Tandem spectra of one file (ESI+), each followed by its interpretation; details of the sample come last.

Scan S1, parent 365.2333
• 347.191[100]
• 365.233[85] [C21H33O5+ precursor]
• 159.117[76] [C12H15+]
• 329.216[74]
• 97.065[58] [C6H9O+]
• 301.179[53] [C19H25O3+]
• 257.190[43] [C18H25O+]
• 285.184[43] [C19H25O2+]
• 151.075[43] [C9H11O2+]
• 81.070[42] [C6H9+]
• 133.101[40] [C10H13+]
• 107.085[39] [C8H11+]
• 303.195[37] [C19H27O3+]
• 145.101[36] [C11H13+]
• 283.173[36]
• 95.086[35] [C7H11+]
• 311.199[35] [C21H27O2+]
• 347.227[35]
-> Best ion formula, uncertain: C21H33O5+. A better scan would help confirm this. (p = 0.80). Elutes at 227 s.
Candidates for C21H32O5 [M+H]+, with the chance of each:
Tetrahydrocortisone, CC12CCC(O)CC1CCC1C2C(=O)CC2(C)C1CCC2(O)C(=O)CO, p=0.23
3a,11b,21-Trihydroxy-20-oxo-5b-pregnan-18-al, CC12CCC(O)CC1CCC1C2C(O)CC2(C=O)C(C(=O)CO)CCC12, p=0.14
Tetrahydroaldosterone, CC12CCC(O)CC1CCC1C2C2CC3(C(O)O2)C(C(=O)CO)CCC13, p=0.14
CC12CC(=O)C3C(CCC4CC(O)CCC43C)C1CCC2C(O)C(=O)O, p=0.03
CC(=O)C1(O)C(O)CC2C3CCC4CC(O)CCC4(C)C3C(=O)CC21C, p=0.03
not listed, p=0.43

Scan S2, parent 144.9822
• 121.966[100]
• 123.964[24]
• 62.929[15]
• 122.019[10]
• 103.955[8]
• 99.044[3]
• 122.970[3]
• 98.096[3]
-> Likely inorganic or metal-containing ion. (p = 0.80). Elutes at 232 s.

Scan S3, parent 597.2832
• 464.283[100]
• 126.022[52] [C2H8NO3S+]
• 465.286[33]
• 201.164[17] [C15H21+]
• 208.064[16] [C7H14NO4S+]
• 339.268[14] [C24H35O+]
• 463.271[13] [C23H43O7S+]
• 462.267[13] [C22H40NO9+]
• 215.180[13] [C16H23+]
• 337.252[11]
• 161.132[9] [C12H17+]
• 338.255[9] [C16H36NO6+]
• 175.148[8] [C13H19+]
• 466.283[7]
• 321.257[7]
• 147.117[7] [C11H15+]
• 482.293[7] [C23H48NO5S2+]
• 159.117[7] [C12H15+]
-> [M+NH4]+ of C26H45NO9S2; probably Taurochenodeoxycholic acid 3-sulfate, CC(CCC(=O)NCCS(=O)(=O)O)C1CCC2C3C(O)CC4CC(OS(=O)(=O)O)CCC4(C)C3CCC12C or a near isomer. Likely class: Steroids and steroid derivatives. (p = 0.88). Elutes at 244 s.
Candidates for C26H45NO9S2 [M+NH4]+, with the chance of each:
Taurochenodeoxycholic acid 3-sulfate, CC(CCC(=O)NCCS(=O)(=O)O)C1CCC2C3C(O)CC4CC(OS(=O)(=O)O)CCC4(C)C3CCC12C, p=0.37
Taurochenodeoxycholic acid 7-sulfate, CC(CCC(=O)NCCS(=O)(=O)O)C1CCC2C3C(OS(=O)(=O)O)CC4CC(O)CCC4(C)C3CCC12C, p=0.12
taurodeoxycholic acid 3-sulfate, CC(CCC(=O)NCCS(=O)(=O)O)C1CCC2C3CCC4CC(OS(=O)(=O)O)CCC4(C)C3CC(O)C12C, p=0.09
not listed, p=0.42

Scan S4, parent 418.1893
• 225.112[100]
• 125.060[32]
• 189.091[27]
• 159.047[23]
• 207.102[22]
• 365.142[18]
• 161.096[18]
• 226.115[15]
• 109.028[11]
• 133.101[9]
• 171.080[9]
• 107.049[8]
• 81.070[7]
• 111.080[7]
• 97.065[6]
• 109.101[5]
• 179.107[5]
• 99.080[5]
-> Low-mass fragments fit 133.101 C10H13+, 109.101 C8H13+, 81.070 C6H9+. Candidate ion formulas, none certain: C19H32NO7S+ (score 0.25, explains 92%). Elutes at 228 s.

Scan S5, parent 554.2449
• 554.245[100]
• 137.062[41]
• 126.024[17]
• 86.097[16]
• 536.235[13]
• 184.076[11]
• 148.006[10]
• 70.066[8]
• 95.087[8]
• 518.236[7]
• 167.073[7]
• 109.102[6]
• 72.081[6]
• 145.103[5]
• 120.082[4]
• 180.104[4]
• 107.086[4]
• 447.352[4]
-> Precursor loses H2O to 536.235. Low-mass fragments fit 120.082 C8H10N+, 109.102 C8H13+, 107.086 C8H11+, 95.087 C7H11+, 86.097 C5H12N+, 72.081 C4H10N+, 70.066 C4H8N+. Often a marker: 86.097 (leucine or isoleucine immonium), 70.066 (proline immonium); isomers are possible. Elutes at 216 s.

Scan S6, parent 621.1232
• 221.044[100] [C11H9O5+]
• 167.070[99] [C9H11O3+]
• 397.092[84] [C21H17O8+]
• 219.029[77] [C11H7O5+]
• 385.092[75] [C20H17O8+]
• 414.094[71]
• 207.065[63] [C11H11O4+]
• 208.073[53]
• 193.050[50] [C10H9O4+]
• 209.044[47] [C10H9O5+]
• 180.078[44]
• 413.087[39] [C21H17O9+]
• 396.083[32]
• 223.060[32] [C11H11O5+]
• 415.100[31]
• 357.097[31] [C19H17O7+]
• 353.065[27] [C19H13O7+]
• 301.154[26]
-> Best ion formula, uncertain: C31H25O14+. (p = 0.53). Elutes at 240 s.

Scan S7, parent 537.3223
• 85.028[100] [C4H5O2+]
• 126.022[84] [C2H8NO3S+]
• 537.321[83] [C25H49N2O8S+ precursor]
• 412.305[44] [C23H42NO5+]
• 148.004[41]
• 60.081[28] [C3H10N+]
• 144.102[24] [C7H14NO2+]
• 287.221[24] [C16H31O4+]
• 120.081[16] [C8H10N+]
• 95.085[14] [C7H11+]
• 413.317[13] [C23H45N2O2S+]
• 109.101[13] [C8H13+]
• 81.070[12] [C6H9+]
• 411.323[11] [C23H43N2O4+]
• 137.060[10] [C8H9O2+]
• 135.117[9] [C10H15+]
• 107.085[9] [C8H11+]
• 121.103[9]
-> Ion C25H49N2O8S+, likely [M+H]+ of C25H48N2O8S; structure open. (p = 0.74). Elutes at 225 s.
Candidates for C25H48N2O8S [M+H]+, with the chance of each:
C[N+](C)(C)CC(CC(=O)[O-])OC(=O)CCCCCCCCCCCCCCC(=O)NCCS(=O)(=O)O (in silico), p=0.22
not listed, p=0.78

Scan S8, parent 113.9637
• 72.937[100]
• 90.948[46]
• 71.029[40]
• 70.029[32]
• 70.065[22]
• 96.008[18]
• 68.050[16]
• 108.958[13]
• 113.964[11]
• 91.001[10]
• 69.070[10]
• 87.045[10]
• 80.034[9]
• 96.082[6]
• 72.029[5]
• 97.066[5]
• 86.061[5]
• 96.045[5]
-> Likely iron adduct ion: FeC2H4NO+. (p = 0.97). Elutes at 226 s.

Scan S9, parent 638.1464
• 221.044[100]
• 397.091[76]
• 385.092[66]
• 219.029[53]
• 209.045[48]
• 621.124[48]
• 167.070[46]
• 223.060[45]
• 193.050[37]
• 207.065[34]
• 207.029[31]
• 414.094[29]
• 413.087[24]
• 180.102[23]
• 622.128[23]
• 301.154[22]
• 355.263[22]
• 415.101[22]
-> Precursor loses NH3 to 621.124. Elutes at 235 s.

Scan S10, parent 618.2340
• 148.004[100]
• 395.257[29]
• 520.270[22] [C26H43NNaO6S+]
• 484.249[16]
• 502.263[15]
• 86.097[10] [C5H12N+]
• 137.060[9] [C8H9O2+]
• 521.285[8]
• 184.077[8]
• 120.082[7]
• 70.066[6] [C4H8N+]
• 359.240[6]
• 538.288[6]
• 503.270[6]
• 278.195[5]
• 396.264[5]
-> Tentatively 3-Sulfocholyltaurine, CC(CCC(=O)NCCS(=O)(=O)O)C1CCC2C3C(O)CC4CC(OS(=O)(=O)O)CCC4(C)C3CC(O)C12C or a related isomer (C26H45NO10S2, [M+Na]+). Likely class: Steroids and steroid derivatives. (p = 0.51). Elutes at 226 s.
Candidates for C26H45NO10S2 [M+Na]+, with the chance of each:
3-Sulfocholyltaurine, CC(CCC(=O)NCCS(=O)(=O)O)C1CCC2C3C(O)CC4CC(OS(=O)(=O)O)CCC4(C)C3CC(O)C12C, p=0.13
CC(CCC(=O)NCCS(=O)(=O)O)C1CCC2C3C(OS(=O)(=O)O)CC4CC(O)CCC4(C)C3CC(O)C12C, p=0.09
CC(CCC(=O)NCCS(=O)(=O)O)C1CCC2C3C(OS(=O)(=O)O)C(O)C4CC(O)CCC4(C)C3CCC12C, p=0.07
not listed, p=0.71

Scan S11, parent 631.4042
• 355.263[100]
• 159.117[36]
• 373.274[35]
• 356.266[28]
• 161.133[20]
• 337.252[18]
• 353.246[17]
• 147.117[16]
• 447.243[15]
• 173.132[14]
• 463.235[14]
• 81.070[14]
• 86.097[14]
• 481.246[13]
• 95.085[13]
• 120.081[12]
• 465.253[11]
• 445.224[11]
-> Low-mass fragments fit 161.133 C12H17+, 159.117 C12H15+, 147.117 C11H15+, 120.081 C8H10N+, 95.085 C7H11+, 86.097 C5H12N+, 81.070 C6H9+. Elutes at 244 s.

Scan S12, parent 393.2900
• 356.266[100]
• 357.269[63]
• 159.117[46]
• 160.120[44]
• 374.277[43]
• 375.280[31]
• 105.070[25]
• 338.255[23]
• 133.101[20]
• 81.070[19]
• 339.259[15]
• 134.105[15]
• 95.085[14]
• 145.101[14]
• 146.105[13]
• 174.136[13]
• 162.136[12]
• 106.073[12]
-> Precursor loses H2O to 375.280, 2 H2O to 357.269, 3 H2O to 339.259. Low-mass fragments fit 159.117 C12H15+, 145.101 C11H13+, 133.101 C10H13+, 105.070 C8H9+, 95.085 C7H11+, 81.070 C6H9+. Elutes at 247 s.

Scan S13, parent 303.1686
• 180.102[100] [C10H14NO2+]
• 124.076[25] [C7H10NO+]
• 148.076[14] [C9H10NO+]
• 181.106[12]
• 137.060[6] [C8H9O2+]
• 138.092[3]
• 166.086[3]
-> Ion C17H23N2O3+, likely [M+H]+ of C17H22N2O3; structure open. A better scan would help confirm this. (p = 0.85). Elutes at 231 s.
Candidates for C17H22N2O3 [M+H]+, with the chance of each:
CCC1=C(C)C(=O)NC1=Cc1[nH]c(C)c(CCC(=O)O)c1C, p=0.13
not listed, p=0.87

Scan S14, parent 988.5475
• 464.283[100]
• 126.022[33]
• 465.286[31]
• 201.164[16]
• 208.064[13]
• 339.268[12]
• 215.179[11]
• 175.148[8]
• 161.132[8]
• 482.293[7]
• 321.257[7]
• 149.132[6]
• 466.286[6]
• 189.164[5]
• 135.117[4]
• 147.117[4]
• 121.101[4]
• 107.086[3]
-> Low-mass fragments fit 161.132 C12H17+, 149.132 C11H17+. Elutes at 251 s.

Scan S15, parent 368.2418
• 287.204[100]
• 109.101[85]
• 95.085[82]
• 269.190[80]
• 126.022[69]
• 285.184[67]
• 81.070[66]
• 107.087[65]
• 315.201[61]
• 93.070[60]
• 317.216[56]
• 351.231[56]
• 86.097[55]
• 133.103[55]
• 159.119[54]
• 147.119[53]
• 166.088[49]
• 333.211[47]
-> Best ion formula, uncertain: C20H34NO5+. Some main peaks are unassigned, so the spectrum may be mixed. Elutes at 216 s.

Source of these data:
Organism: Mus musculus
MS platform: Q Exactive
Health: obstructive sleep apnea model
Method: RPLC positive mode Q Exactive
Medium: high-fat diet
Genotype: Ldlr knockout
Material: feces
Time: age 12 weeks
Treatment: intermittent hypoxia and hypercapnia
Study: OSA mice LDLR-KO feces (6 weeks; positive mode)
